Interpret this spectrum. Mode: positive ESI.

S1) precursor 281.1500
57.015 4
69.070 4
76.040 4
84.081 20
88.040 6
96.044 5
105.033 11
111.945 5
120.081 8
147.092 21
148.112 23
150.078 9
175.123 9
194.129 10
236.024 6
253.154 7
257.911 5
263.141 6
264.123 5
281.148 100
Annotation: Mass differences fit NH3 to 264.123, CO to 253.154. Formula candidates: C14H21N2O4+ (score 0.86, explains 68%). If right, neutral C14H20N2O4, [M+H]+. Assuming C14H21N2O4+: main product ions: 264.123 C14H18NO4+, 253.154 C13H21N2O3+, 175.123 C11H15N2+, 148.112 C10H14N+, 147.092 C9H11N2+, 120.081 C8H10N+, 105.033 C7H5O+, 96.044 C5H6NO+, 88.040 C3H6NO2+, 84.081 C5H10N+, 76.040 C2H6NO2+, 69.070 C5H9+. RT = 1.5 min

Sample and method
Sample origin: Mus musculus
MS platform: Q Exactive
Preparation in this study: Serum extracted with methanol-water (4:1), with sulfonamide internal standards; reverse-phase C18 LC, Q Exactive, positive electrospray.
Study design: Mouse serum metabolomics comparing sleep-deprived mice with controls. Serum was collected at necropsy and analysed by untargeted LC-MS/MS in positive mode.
Health: healthy
Method: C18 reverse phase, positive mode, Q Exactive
Material: serum
Treatment: control (no sleep deprivation)
Strain: C57BL/6N
Extract: methanol-water (4:1)
Data set: ONR Primary - plasma
